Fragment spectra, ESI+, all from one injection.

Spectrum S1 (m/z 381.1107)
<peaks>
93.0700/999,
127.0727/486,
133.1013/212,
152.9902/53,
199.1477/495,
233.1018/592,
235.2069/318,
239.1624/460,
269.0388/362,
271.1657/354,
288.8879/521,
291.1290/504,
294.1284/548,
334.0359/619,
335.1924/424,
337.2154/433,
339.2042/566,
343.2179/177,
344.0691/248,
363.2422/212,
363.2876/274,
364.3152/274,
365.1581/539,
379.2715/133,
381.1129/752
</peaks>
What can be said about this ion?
Low-mass fragments fit 133.1013 C10H13+, 93.0700 C7H9+. It comes off at 6.4 min.

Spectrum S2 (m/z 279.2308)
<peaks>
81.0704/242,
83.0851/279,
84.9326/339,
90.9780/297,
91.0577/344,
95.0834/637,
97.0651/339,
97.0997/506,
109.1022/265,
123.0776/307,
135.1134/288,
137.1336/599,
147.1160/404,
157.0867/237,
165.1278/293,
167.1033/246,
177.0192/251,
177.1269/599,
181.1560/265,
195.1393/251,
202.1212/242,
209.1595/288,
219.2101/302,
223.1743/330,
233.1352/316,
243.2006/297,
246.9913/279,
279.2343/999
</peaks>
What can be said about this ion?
Mass differences fit C2H4O2 to 219.2101. Low-mass fragments fit 165.1278 C11H17O+, 97.0651 C6H9O+, 83.0851 C6H11+, 81.0704 C6H9+. It comes off at 6.2 min.

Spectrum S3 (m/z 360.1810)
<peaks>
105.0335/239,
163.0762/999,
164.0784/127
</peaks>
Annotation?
The ion is C20H26NO5+. A better scan would help confirm this. It comes off at 6.3 min.

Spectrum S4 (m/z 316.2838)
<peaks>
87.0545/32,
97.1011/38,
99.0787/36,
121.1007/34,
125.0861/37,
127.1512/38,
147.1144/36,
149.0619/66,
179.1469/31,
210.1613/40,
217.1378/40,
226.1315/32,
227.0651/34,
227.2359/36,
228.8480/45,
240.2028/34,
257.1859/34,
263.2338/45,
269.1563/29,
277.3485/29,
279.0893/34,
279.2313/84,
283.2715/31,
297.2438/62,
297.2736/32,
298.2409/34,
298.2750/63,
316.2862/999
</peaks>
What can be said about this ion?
The ion is C18H38NO3+. A better scan would help confirm this. It comes off at 6.5 min.

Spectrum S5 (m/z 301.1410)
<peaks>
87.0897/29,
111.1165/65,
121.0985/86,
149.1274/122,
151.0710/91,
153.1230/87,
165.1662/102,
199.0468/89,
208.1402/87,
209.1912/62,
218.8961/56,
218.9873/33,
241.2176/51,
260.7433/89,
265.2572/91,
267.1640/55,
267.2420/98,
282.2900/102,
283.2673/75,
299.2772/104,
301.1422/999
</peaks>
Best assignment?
The ion is C16H22NaO4+. This ion alone may not settle the call. It comes off at 6.5 min.

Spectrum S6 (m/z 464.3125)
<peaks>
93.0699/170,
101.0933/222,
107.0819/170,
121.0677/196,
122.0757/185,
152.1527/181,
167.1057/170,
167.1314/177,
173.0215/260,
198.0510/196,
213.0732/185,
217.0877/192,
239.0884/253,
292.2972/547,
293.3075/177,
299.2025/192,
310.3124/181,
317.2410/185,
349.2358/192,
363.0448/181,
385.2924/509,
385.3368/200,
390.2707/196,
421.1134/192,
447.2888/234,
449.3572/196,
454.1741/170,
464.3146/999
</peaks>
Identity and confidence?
Low-mass fragments fit 107.0819 C3H11N2O2+, 93.0699 C7H9+. It comes off at 6.3 min.

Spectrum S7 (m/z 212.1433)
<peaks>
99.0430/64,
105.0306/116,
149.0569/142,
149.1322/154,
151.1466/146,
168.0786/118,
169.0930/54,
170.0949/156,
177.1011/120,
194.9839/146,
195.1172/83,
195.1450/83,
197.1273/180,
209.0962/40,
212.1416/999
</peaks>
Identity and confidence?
Mass differences fit NH3 to 195.1172, C3H6 to 170.0949. It comes off at 6.6 min.

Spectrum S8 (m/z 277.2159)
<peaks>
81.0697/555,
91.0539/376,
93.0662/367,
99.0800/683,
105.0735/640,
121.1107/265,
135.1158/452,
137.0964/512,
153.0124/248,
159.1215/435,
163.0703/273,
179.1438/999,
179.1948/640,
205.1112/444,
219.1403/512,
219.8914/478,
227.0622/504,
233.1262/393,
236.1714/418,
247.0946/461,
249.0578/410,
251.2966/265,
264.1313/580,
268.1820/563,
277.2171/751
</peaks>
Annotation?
The ion is C18H29O2+. Much of the strong signal is not assigned to this ion. It comes off at 6.3 min.

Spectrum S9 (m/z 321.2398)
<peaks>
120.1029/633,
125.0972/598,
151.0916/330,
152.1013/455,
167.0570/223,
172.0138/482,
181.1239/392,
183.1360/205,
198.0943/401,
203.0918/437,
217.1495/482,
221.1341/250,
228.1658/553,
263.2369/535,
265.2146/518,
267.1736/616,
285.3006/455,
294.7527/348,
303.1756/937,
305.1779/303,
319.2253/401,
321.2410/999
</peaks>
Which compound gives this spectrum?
Tentative composition C18H34NaO3+. This ion alone may not settle the call. Much of the strong signal is not assigned to this ion. It comes off at 6.5 min.

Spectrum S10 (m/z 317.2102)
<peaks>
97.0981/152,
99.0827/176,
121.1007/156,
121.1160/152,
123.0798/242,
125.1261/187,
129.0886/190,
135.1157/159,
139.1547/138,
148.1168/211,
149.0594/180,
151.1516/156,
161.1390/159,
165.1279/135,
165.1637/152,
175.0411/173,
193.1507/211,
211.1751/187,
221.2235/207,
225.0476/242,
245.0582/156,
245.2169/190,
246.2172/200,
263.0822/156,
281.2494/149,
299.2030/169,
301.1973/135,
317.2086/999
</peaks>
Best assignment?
Tentative composition C18H30NaO3+. This ion alone may not settle the call. Much of the strong signal is not assigned to this ion. It comes off at 6.4 min.

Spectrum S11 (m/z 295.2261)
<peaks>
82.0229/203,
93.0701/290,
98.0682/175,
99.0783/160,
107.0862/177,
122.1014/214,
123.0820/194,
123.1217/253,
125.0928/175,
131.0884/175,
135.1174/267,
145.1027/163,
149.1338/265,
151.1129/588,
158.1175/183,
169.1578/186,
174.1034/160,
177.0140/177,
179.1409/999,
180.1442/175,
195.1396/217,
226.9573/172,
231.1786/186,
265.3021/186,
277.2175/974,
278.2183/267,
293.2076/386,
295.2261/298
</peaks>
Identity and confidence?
The ion is C18H31O3+. A better scan would help confirm this. Much of the strong signal is not assigned to this ion. It comes off at 6.2 min.

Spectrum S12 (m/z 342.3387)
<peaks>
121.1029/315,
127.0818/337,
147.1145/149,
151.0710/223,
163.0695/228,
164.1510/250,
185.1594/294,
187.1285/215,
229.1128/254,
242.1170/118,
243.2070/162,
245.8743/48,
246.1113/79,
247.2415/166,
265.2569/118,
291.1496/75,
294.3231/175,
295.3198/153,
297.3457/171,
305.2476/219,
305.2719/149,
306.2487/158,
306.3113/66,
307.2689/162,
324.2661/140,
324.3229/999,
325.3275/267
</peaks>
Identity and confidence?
The ion is C21H44NO2+. A better scan would help confirm this. Much of the strong signal is not assigned to this ion. It comes off at 6.6 min.

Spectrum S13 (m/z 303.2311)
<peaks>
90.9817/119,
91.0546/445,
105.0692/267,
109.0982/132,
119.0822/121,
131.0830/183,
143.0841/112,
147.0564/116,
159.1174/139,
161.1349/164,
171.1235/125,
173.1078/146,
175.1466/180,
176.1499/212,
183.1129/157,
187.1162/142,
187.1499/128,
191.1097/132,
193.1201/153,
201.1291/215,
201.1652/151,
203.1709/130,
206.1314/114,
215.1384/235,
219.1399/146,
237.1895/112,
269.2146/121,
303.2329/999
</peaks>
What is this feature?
Low-mass fragments fit 159.1174 C12H15+, 105.0692 C8H9+, 91.0546 C7H7+. Commonly read as 91.0546 (benzyl or tropylium), though other structures fit. It comes off at 6.3 min.

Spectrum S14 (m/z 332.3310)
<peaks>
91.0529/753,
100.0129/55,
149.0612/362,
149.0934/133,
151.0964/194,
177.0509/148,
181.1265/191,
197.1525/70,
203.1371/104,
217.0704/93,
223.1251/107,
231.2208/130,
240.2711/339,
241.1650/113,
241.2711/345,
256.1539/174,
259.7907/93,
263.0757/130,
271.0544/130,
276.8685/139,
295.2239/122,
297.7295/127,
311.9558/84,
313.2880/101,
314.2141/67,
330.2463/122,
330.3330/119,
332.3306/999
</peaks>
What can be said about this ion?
Tentative composition C23H42N+. Much of the strong signal is not assigned to this ion. It comes off at 6.6 min.

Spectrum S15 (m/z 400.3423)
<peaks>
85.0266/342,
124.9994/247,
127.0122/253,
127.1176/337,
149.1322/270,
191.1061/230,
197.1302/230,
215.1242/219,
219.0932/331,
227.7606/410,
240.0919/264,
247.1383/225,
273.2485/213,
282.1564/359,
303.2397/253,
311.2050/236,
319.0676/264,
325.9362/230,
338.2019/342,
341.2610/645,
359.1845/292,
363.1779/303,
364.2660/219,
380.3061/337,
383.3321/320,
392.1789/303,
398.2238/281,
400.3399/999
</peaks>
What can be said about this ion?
Tentative composition C23H46NO4+. Much of the strong signal is not assigned to this ion. It comes off at 6.4 min.

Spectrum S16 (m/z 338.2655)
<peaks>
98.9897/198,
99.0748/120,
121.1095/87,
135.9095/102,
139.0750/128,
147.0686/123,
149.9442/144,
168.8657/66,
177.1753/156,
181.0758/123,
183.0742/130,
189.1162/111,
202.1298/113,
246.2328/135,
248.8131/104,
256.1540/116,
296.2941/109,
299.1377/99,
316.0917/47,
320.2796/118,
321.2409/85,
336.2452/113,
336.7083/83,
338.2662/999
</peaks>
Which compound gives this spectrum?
The ion is C18H37NNaO3+. This ion alone may not settle the call. It comes off at 6.5 min.

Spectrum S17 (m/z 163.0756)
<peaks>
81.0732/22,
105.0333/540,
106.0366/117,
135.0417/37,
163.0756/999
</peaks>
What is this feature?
The ion is C10H11O2+. A better scan would help confirm this. It comes off at 6.3 min.
Candidates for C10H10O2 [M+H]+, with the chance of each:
- Benzoylacetone, CC(=O)CC(=O)c1ccccc1: 0.37
- Allyl benzoate, C=CCOC(=O)c1ccccc1: 0.16
- something else: 0.47

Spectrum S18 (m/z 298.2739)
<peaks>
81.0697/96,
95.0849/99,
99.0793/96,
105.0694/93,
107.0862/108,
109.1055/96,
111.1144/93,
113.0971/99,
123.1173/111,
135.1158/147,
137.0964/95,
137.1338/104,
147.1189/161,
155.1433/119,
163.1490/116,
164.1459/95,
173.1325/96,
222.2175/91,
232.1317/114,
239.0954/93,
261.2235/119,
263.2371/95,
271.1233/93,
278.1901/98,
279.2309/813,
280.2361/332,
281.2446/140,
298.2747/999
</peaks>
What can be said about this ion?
Mass differences fit H2O + NH3 to 263.2371. Tentative composition C18H36NO2+. It comes off at 6.5 min.

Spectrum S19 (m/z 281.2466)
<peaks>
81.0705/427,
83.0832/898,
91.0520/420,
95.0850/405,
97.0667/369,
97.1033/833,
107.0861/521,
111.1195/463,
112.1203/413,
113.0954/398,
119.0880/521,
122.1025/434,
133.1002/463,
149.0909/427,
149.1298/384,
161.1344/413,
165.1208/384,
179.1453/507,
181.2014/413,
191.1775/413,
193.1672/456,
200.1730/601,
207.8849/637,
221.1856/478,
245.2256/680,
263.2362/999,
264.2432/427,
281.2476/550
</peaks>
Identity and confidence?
Mass differences fit H2O to 263.2362, 2 H2O to 245.2256. The ion is C18H33O2+. A better scan would help confirm this. Much of the strong signal is not assigned to this ion. It comes off at 6.4 min.

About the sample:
Species: Homo sapiens
Mass spectrometer: maXis
Clinical group: psoriasis
Material: skin swab
Extract: ethanol-water (1:1)
Method: C18 reverse phase, ESI positive, maXis
Study: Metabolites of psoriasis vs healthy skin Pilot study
